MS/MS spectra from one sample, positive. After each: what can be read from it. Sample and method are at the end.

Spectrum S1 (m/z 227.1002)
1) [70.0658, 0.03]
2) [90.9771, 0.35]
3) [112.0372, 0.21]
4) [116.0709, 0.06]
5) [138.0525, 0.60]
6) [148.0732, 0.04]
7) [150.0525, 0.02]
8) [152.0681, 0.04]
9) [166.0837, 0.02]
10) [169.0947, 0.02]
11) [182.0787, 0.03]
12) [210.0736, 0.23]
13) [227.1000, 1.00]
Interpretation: Precursor loses NH3 to 210.0736. Low-mass fragments fit 116.0709 C5H10NO2+. No confident formula. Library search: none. Eluted at 54 s.

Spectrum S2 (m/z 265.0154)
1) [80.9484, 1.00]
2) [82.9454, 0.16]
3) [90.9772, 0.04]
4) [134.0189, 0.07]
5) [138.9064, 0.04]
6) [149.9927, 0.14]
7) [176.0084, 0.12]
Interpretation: Likely inorganic or metal-containing ion. Estimated probability 0.80. Eluted at 53 s.

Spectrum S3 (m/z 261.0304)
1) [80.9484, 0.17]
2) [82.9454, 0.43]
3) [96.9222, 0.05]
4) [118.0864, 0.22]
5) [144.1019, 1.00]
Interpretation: No confident formula. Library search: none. Eluted at 53 s.

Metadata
Species named by the depositors: Bathymodiolus antarcticus|1684310
Mass spectrometer: Q Exactive
Preparation in this study: Gill filament tissue extracts analysed by UPLC-MS/MS on a Q Exactive.
Sample: material: gill filament
Title: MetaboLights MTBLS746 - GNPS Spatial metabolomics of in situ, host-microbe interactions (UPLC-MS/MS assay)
Keywords: GNPS Metabolomics MetaboLights
Accession: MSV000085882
